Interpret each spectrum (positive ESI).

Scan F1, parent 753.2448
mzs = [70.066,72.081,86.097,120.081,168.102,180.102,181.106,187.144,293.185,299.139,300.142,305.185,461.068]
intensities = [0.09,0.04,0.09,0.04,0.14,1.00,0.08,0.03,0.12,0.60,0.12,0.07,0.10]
Small ions: 86.097 C5H12N+, 70.066 C4H8N+. Retention 3.2 min.

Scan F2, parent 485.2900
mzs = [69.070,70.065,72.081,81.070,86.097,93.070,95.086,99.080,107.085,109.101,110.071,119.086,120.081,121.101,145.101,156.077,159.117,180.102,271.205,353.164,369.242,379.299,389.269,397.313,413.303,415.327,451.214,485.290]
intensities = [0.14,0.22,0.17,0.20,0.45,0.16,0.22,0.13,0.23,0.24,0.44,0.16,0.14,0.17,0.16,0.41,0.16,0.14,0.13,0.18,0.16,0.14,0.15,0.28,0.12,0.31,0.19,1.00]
Small ions: 159.117 C12H15+, 145.101 C11H13+, 121.101 C9H13+, 120.081 C8H10N+, 119.086 C9H11+, 109.101 C8H13+, 107.085 C8H11+, 95.086 C7H11+, 93.070 C7H9+, 86.097 C5H12N+, 81.070 C6H9+, 72.081 C4H10N+, 70.065 C4H8N+, 69.070 C5H9+. Often a marker: 120.081 (phenylalanine immonium), 86.097 (leucine or isoleucine immonium), 70.065 (proline immonium); isomers are possible. Retention 3.1 min.

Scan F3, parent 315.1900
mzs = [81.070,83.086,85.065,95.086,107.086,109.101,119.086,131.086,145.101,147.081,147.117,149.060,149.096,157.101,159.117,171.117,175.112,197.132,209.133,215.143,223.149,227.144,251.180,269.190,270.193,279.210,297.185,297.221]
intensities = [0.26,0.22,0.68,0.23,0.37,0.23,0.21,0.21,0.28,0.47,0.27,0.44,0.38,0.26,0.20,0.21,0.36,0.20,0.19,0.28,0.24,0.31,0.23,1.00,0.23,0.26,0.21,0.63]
Small ions: 171.117 C13H15+, 159.117 C12H15+, 157.101 C12H13+, 147.117 C11H15+, 145.101 C11H13+, 131.086 C10H11+, 119.086 C9H11+, 109.101 C8H13+, 107.086 C8H11+, 95.086 C7H11+, 83.086 C6H11+, 81.070 C6H9+. Retention 3.0 min.

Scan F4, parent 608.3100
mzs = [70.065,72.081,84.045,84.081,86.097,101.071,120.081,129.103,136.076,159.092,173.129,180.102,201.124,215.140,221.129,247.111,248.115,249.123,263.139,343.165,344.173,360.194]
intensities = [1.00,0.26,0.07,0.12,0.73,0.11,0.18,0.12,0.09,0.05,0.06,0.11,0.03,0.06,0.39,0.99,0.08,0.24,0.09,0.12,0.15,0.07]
Small ions: 159.092 C10H11N2+, 129.103 C6H13N2O+, 120.081 C8H10N+, 101.071 C4H9N2O+, 86.097 C5H12N+, 84.081 C5H10N+, 84.045 C4H6NO+, 72.081 C4H10N+, 70.065 C4H8N+. Often a marker: 120.081 (phenylalanine immonium), 86.097 (leucine or isoleucine immonium), 70.065 (proline immonium); isomers are possible. Retention 2.9 min.

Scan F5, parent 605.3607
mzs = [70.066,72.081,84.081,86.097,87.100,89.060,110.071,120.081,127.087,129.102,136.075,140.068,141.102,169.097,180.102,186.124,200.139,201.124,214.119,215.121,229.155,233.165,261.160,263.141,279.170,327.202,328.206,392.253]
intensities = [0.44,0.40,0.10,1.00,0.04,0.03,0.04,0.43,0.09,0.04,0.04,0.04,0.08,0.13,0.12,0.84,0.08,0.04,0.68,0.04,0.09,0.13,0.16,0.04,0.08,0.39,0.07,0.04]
C30H49N6O7+; most likely C30H48N6O7 as [M+H]+. No structure assigned. (p = 0.90). Retention 3.2 min.
Annotated peaks: 70.066: C4H8N+; 72.081: C4H10N+; 84.081: C5H10N+; 86.097: C5H12N+; 120.081: C8H10N+; 127.087: C6H11N2O+; 141.102: C7H13N2O+; 169.097: C8H13N2O2+; 180.102: C10H14NO2+; 186.124: C8H16N3O2+; 200.139: C9H18N3O2+; 214.119: C9H16N3O3+; 229.155: C11H21N2O3+; 233.165: C14H21N2O+; 261.160: C15H21N2O2+; 279.170: C15H23N2O3+; 327.202: C15H27N4O4+

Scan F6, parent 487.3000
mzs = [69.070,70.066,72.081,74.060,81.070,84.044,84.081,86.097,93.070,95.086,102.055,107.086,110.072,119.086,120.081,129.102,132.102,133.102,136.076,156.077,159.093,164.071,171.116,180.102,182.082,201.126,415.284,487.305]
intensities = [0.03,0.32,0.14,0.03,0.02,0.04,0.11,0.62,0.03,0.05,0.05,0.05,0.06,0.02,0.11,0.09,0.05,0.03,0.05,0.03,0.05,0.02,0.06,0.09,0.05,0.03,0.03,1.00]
Small ions: 132.102 C6H14NO2+, 120.081 C8H10N+, 107.086 C8H11+, 102.055 C4H8NO2+, 95.086 C7H11+, 86.097 C5H12N+, 84.081 C5H10N+, 84.044 C4H6NO+, 72.081 C4H10N+, 70.066 C4H8N+. Often a marker: 120.081 (phenylalanine immonium), 86.097 (leucine or isoleucine immonium), 84.081 (lysine or pipecolate immonium); isomers are possible. Retention 2.9 min.

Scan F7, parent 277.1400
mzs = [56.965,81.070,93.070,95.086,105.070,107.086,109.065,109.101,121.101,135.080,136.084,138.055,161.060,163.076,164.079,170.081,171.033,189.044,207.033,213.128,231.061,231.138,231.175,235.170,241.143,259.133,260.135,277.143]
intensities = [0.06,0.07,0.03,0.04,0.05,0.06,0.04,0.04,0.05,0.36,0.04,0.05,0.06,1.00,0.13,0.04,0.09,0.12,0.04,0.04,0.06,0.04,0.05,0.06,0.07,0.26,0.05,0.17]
Candidate ion formulas, none certain: C11H21N2O6+ (score 0.87, explains 56%). The first would be C11H20N2O6 as [M+H]+. Under C11H21N2O6+: assigned ions: 170.081 C8H12NO3+, 163.076 C10H11O2+, 161.060 C10H9O2+, 138.055 C7H8NO2+, 135.080 C9H11O+, 121.101 C9H13+, 109.101 C8H13+, 109.065 C7H9O+, 107.086 C8H11+, 105.070 C8H9+, 81.070 C6H9+. Retention 3.2 min.

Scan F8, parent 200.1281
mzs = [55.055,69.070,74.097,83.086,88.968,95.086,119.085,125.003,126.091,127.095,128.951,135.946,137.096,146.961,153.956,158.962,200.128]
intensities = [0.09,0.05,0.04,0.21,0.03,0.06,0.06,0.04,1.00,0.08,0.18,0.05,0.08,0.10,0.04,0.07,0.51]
C10H18NO3+; most likely C10H17NO3 as [M+H]+. No structure assigned. (p = 0.83). Retention 2.8 min.
Annotated peaks: 55.055: C4H7+ (C6H11NO3 lost); 69.070: C5H9+ (C5H9NO3 lost); 83.086: C6H11+ (C4H7NO3 lost); 95.086: C7H11+ (C3H7NO3 lost); 119.085: C9H11+ (CH7NO3 lost); 126.091: C7H12NO+ (C3H6O2 lost); 137.096: C9H13O+ (CH5NO2 lost); 200.128: precursor

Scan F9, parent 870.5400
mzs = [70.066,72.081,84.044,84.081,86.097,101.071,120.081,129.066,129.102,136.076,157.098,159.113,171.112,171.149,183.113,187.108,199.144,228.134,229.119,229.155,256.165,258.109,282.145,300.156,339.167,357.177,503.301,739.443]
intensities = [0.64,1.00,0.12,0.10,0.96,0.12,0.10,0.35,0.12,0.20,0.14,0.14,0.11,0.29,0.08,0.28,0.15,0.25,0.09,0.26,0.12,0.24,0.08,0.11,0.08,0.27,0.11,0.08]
Small ions: 136.076 C8H10NO+, 129.066 C5H9N2O2+, 120.081 C8H10N+, 101.071 C4H9N2O+, 86.097 C5H12N+, 84.081 C5H10N+, 84.044 C4H6NO+, 72.081 C4H10N+, 70.066 C4H8N+. Often a marker: 136.076 (tyrosine immonium), 86.097 (leucine or isoleucine immonium), 70.066 (proline immonium); isomers are possible. Retention 3.0 min.

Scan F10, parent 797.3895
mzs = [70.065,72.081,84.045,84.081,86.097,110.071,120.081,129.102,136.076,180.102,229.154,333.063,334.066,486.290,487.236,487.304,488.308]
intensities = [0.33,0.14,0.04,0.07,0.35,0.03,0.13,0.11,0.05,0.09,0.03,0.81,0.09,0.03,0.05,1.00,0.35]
Small ions: 120.081 C8H10N+, 86.097 C5H12N+, 84.081 C5H10N+, 72.081 C4H10N+, 70.065 C4H8N+. Often a marker: 86.097 (leucine or isoleucine immonium), 70.065 (proline immonium); isomers are possible. Retention 3.1 min.

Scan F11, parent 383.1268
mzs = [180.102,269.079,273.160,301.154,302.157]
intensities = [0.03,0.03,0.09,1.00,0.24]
Candidate ion formulas, none certain: C17H23N2O6S+ (score 0.13, explains 75%). Retention 3.2 min.

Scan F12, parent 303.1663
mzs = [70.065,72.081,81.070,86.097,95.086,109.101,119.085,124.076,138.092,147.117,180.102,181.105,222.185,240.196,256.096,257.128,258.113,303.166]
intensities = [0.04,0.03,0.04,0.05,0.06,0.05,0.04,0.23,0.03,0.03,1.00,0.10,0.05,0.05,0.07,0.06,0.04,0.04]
Small ions: 95.086 C7H11+, 86.097 C5H12N+. Candidate ion formulas, none certain: C12H23N4O5+ (score 0.13, explains 84%). Retention 3.0 min.

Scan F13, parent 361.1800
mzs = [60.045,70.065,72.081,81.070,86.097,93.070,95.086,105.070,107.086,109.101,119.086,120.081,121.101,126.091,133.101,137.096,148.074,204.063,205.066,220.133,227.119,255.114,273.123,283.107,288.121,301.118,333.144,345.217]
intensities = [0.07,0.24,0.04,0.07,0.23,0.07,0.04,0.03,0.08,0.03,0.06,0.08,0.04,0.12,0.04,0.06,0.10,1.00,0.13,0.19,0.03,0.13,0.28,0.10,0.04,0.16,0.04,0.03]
Small ions: 120.081 C8H10N+, 119.086 C9H11+, 107.086 C8H11+, 93.070 C7H9+, 86.097 C5H12N+, 81.070 C6H9+, 70.065 C4H8N+, 60.045 C2H6NO+. Often a marker: 86.097 (leucine or isoleucine immonium), 70.065 (proline immonium); isomers are possible. Retention 2.8 min.

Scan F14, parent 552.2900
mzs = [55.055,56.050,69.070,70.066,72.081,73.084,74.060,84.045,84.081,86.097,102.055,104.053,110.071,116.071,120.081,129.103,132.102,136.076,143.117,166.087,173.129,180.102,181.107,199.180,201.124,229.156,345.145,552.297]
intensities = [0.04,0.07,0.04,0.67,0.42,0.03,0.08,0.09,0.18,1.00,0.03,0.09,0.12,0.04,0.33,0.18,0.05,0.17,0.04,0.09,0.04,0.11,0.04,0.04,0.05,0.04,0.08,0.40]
Small ions: 166.087 C9H12NO2+, 129.103 C6H13N2O+, 120.081 C8H10N+, 110.071 C5H8N3+, 86.097 C5H12N+, 84.081 C5H10N+, 84.045 C4H6NO+, 74.060 C3H8NO+, 72.081 C4H10N+, 70.066 C4H8N+, 56.050 C3H6N+. Often a marker: 120.081 (phenylalanine immonium), 86.097 (leucine or isoleucine immonium), 84.081 (lysine or pipecolate immonium); isomers are possible. Retention 2.9 min.

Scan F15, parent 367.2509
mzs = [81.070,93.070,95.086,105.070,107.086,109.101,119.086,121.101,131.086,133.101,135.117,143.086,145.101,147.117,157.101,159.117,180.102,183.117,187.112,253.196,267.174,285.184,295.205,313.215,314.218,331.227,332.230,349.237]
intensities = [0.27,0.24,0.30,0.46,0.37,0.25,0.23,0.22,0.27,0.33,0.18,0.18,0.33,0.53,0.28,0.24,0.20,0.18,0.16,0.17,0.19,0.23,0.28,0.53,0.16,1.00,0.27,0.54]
Small ions: 159.117 C12H15+, 157.101 C12H13+, 147.117 C11H15+, 145.101 C11H13+, 143.086 C11H11+, 135.117 C10H15+, 133.101 C10H13+, 131.086 C10H11+, 121.101 C9H13+, 119.086 C9H11+, 109.101 C8H13+, 107.086 C8H11+, 105.070 C8H9+, 95.086 C7H11+, 93.070 C7H9+, 81.070 C6H9+. Retention 3.0 min.

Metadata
Organism: Rattus norvegicus
Instrument: Q Exactive
Preparation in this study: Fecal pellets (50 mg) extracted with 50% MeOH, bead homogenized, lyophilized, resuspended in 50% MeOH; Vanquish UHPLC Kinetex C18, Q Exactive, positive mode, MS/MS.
Material: feces
Data set: ONR RatStudy
